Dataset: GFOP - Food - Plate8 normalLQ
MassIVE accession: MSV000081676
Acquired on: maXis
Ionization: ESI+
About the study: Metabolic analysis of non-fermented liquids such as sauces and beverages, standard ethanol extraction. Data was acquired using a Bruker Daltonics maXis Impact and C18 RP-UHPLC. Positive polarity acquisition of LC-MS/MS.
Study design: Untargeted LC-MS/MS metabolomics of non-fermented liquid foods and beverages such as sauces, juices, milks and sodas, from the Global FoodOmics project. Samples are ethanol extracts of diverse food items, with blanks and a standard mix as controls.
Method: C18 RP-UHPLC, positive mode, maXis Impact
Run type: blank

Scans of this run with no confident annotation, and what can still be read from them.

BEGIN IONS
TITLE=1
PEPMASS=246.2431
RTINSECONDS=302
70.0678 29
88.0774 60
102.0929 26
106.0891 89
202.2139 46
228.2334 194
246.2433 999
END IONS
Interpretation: Neutral losses: H2O to 228.2334. The ion is C14H32NO2+. A better scan would help confirm this.

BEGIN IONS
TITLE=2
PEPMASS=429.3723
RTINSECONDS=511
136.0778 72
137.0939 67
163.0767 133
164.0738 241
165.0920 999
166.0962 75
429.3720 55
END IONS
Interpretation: Tentative composition C29H49O2+. A better scan would help confirm this.

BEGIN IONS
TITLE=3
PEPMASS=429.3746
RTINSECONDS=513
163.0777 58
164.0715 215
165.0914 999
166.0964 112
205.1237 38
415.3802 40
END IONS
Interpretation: Tentative composition C29H49O2+. A better scan would help confirm this.

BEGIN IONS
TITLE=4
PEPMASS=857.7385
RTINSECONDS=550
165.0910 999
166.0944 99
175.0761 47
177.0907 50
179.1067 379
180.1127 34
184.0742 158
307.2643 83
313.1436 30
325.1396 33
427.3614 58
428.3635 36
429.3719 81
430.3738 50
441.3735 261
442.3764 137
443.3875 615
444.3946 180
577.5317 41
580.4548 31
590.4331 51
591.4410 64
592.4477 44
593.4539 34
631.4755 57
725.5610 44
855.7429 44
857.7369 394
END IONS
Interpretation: Tentative composition C58H97O4+. Another ion of the same compound would help confirm this.

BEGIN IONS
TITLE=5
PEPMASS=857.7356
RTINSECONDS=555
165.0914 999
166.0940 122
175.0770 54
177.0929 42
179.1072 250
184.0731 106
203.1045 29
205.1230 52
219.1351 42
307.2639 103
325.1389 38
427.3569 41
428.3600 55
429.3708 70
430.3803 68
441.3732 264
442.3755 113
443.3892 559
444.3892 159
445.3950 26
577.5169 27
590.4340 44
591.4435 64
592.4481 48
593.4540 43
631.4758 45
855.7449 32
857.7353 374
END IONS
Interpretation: Tentative composition C58H97O4+. Another ion of the same compound would help confirm this.

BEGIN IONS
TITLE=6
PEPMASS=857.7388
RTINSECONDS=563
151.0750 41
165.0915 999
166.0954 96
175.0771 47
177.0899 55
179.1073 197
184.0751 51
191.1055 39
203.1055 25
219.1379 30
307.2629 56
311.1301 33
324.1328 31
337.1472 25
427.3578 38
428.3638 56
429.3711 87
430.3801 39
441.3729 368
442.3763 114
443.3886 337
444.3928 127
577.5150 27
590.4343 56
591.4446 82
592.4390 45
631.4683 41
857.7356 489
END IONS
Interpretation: Tentative composition C58H97O4+. Another ion of the same compound would help confirm this.

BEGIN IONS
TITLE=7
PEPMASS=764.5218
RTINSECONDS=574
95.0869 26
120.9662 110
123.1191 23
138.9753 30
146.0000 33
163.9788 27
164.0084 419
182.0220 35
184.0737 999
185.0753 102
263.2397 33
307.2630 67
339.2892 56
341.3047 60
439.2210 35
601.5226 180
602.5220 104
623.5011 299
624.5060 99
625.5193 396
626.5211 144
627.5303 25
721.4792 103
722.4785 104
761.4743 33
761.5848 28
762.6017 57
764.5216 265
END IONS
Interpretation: Neutral losses: C2H8NO4P to 623.5011. The ion is C41H76NNaO8P+. Class: Glycerophospholipids.

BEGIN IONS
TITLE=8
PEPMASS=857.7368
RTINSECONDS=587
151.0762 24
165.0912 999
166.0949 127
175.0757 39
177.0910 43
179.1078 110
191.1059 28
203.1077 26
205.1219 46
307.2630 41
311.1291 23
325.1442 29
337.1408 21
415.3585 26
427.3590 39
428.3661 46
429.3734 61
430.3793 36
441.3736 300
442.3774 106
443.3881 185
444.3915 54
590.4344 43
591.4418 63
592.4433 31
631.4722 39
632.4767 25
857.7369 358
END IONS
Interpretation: Tentative composition C58H97O4+. Another ion of the same compound would help confirm this.

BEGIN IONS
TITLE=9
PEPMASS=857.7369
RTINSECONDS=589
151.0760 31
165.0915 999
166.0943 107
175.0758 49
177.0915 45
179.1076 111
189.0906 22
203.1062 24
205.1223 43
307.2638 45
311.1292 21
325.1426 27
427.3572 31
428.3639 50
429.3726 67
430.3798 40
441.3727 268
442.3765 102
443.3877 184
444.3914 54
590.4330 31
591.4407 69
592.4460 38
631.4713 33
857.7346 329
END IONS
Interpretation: Tentative composition C58H97O4+. Another ion of the same compound would help confirm this.

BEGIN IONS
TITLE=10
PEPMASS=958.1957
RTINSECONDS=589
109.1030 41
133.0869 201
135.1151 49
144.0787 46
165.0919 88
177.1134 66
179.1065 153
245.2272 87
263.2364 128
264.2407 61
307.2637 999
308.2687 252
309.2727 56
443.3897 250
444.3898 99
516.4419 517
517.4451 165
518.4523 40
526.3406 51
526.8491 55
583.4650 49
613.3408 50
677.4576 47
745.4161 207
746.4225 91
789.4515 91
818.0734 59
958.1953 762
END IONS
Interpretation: Small ions: 165.0919 C10H13O2+. No formula scored well. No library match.

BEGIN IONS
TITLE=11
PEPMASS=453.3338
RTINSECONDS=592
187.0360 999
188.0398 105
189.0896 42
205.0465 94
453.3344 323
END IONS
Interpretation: Tentative composition C28H46NaO3+.
Possible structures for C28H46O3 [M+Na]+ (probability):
  Cc1c(O)cc2c(c1C=O)OC(C)(CCCC(C)CCCC(C)CCCC(C)C)CC2, p=0.11
  Cc1cc(O)c(C=O)c2c1OC(C)(CCCC(C)CCCC(C)CCCC(C)C)CC2, p=0.10
  CC(=O)c1c(O)ccc2c1OC(C)(CCCC(C)CCCC(C)CCCC(C)C)CC2, p=0.06
  CC(=O)c1cc2c(cc1O)OC(C)(CCCC(C)CCCC(C)CCCC(C)C)CC2, p=0.04
  none of these, p=0.69

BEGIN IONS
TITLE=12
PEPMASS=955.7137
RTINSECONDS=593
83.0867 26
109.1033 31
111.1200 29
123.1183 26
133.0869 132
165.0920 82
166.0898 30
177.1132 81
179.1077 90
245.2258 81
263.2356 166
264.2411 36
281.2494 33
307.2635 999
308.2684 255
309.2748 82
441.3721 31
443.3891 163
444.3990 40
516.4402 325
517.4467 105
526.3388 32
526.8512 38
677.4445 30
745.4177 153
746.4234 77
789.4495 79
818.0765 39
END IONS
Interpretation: Small ions: 165.0920 C10H13O2+. No formula scored well. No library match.

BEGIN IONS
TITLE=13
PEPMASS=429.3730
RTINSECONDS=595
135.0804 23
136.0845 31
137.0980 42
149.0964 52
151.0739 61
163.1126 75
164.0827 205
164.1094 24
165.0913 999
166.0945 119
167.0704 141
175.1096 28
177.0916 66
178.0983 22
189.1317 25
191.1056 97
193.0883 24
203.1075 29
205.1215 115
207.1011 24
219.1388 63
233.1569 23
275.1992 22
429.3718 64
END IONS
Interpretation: Ion C29H49O2+, likely [M+H]+ of C29H48O2; structure open.
Possible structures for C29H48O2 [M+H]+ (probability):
  C=C(C)CCCC(C)CCCC(C)CCCC1(C)CCc2c(C)c(O)c(C)c(C)c2O1, p=0.30
  C=C(C)C(CCC(C)CCCC(C)C)CCC1(C)CCc2c(C)c(O)c(C)c(C)c2O1, p=0.03
  none of these, p=0.67

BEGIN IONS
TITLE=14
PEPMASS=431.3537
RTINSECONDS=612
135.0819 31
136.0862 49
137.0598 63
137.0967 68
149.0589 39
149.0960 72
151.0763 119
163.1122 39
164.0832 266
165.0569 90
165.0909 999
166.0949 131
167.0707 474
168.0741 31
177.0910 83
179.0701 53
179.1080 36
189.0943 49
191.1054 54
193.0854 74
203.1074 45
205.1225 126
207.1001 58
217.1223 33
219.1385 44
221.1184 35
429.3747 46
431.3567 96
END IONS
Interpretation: Tentative composition C28H47O3+. A better scan would help confirm this.
Possible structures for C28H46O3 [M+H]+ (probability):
  CC1=C(C)C2=C(CCC(C)(CCCC(C)CCCC(C)CCCC(C)C)O2)C(=O)C1=O, p=0.07
  CC(=CCC1=C(O)C(C)=C(C)C(=O)C1=O)CCCC(C)CCCC(C)CCCC(C)C, p=0.04
  Cc1c(O)cc2c(c1C)OC(C)(CCCC(C)CCCC(C)CCCC(C)C)CC2=O, p=0.03
  none of these, p=0.86

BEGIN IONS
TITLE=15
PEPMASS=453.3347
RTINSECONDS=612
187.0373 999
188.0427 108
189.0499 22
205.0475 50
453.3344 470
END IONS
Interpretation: Tentative composition C28H46NaO3+.
Possible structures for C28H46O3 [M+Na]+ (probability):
  Cc1c(O)cc2c(c1C=O)OC(C)(CCCC(C)CCCC(C)CCCC(C)C)CC2, p=0.11
  Cc1cc(O)c(C=O)c2c1OC(C)(CCCC(C)CCCC(C)CCCC(C)C)CC2, p=0.10
  CC(=O)c1c(O)ccc2c1OC(C)(CCCC(C)CCCC(C)CCCC(C)C)CC2, p=0.06
  CC(=O)c1cc2c(cc1O)OC(C)(CCCC(C)CCCC(C)CCCC(C)C)CC2, p=0.04
  none of these, p=0.69

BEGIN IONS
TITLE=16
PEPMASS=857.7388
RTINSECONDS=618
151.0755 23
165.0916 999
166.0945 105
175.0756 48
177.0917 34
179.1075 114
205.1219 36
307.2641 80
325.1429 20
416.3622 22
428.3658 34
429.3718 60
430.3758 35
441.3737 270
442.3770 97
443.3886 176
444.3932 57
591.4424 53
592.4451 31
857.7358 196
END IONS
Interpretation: Tentative composition C58H97O4+. Another ion of the same compound would help confirm this.

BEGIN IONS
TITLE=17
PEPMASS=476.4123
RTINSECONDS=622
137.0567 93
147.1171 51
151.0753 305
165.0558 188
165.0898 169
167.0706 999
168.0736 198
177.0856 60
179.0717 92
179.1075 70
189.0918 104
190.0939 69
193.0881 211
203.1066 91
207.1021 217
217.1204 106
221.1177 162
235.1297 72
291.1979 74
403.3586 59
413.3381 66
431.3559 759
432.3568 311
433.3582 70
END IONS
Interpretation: Neutral losses: C2H7N to 431.3559. Small ions: 147.1171 C11H15+. No formula scored well. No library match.

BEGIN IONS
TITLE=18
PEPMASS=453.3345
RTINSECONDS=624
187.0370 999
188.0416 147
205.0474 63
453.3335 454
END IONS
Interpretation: Tentative composition C28H46NaO3+.
Possible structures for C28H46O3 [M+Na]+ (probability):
  Cc1c(O)cc2c(c1C=O)OC(C)(CCCC(C)CCCC(C)CCCC(C)C)CC2, p=0.11
  Cc1cc(O)c(C=O)c2c1OC(C)(CCCC(C)CCCC(C)CCCC(C)C)CC2, p=0.10
  CC(=O)c1c(O)ccc2c1OC(C)(CCCC(C)CCCC(C)CCCC(C)C)CC2, p=0.06
  CC(=O)c1cc2c(cc1O)OC(C)(CCCC(C)CCCC(C)CCCC(C)C)CC2, p=0.04
  none of these, p=0.69

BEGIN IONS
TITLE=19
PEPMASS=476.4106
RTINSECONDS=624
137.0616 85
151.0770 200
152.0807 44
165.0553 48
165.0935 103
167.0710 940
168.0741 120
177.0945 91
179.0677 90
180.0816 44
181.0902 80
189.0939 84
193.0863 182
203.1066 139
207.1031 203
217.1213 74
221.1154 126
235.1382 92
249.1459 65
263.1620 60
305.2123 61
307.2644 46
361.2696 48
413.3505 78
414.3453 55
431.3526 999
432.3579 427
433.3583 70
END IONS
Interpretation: Neutral losses: C2H7N to 431.3526. Small ions: 167.0710 C9H11O3+. Tentative formulas, best first: C30H54NO3+ (score 0.75, explains 51%). Top candidate: [M+H]+ of C30H53NO3. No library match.
